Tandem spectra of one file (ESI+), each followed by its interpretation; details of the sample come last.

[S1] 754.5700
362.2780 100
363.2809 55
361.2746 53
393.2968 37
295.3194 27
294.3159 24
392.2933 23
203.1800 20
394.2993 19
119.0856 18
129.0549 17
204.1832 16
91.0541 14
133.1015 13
Fragments with one fitting formula: 133.1015 C10H13+, 129.0549 C6H9O3+, 119.0856 C9H11+, 91.0541 C7H7+. tR 1313 s.

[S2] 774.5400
184.0738 100
185.0775 17
633.5240 14
731.5010 14 C41H73NaO7P+ (C2H5N lost)
164.0088 11 C2H8NNaO4P+
120.9663 9
463.2232 8 C23H37NaO6P+
307.3003 5 C21H39O+
186.0782 4
Best ion formula, uncertain: C43H78NNaO7P+. This scan alone may not settle the call. Estimated probability 0.71. tR 1315 s.

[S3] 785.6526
184.0962 100 C9H14NO3+
726.5509 21
767.7121 17
725.5875 16 C43H82O6P+ (C2H8N2 lost)
Likely formula C45H89N2O6P ([M+H]+, ion C45H90N2O6P+). Estimated probability 0.79. tR 1317 s.

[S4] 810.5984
146.9822 100 C2H5NaO4P+
627.5331 61
184.0739 57
605.5522 45
628.5378 17
751.5259 17 C41H77NaO8P+ (C3H9N lost)
606.5560 13
810.6011 6 precursor
467.2547 6 C23H41NaO6P+
752.5316 5
Ion formula C44H86NNaO8P+; adduct and structure open. This scan alone may not settle the call. Estimated probability 0.92. tR 1319 s.

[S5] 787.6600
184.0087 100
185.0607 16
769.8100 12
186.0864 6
Best ion formula, uncertain: C45H90N2O6P+. What was isolated is the M+2 isotope of that ion. tR 1319 s.

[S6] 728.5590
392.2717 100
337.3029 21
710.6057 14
Best ion formula, uncertain: C41H79NO7P+. Estimated probability 0.75. tR 1325 s.

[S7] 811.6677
184.1117 100 C13H14N+
751.6833 41
752.6486 31
793.7767 19
753.6401 6
794.7693 6
627.6570 5
A weak lead: SM 42:3;O2, C47H91N2O6P, [M+H]+. This scan alone may not settle the call. Estimated probability 0.67. tR 1327 s.

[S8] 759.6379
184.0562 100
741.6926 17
Best ion formula, uncertain: C43H88N2O6P+. This scan alone may not settle the call. Some main peaks are unassigned, so the spectrum may be mixed. tR 1336 s.

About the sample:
Mass spectrometer: LTQ Velos ETD
Study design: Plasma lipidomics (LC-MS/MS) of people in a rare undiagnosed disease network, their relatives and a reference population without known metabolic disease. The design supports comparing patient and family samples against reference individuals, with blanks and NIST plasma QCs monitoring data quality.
Run type: pooled QC
Method: LC-MS/MS lipidomics positive mode
Dataset: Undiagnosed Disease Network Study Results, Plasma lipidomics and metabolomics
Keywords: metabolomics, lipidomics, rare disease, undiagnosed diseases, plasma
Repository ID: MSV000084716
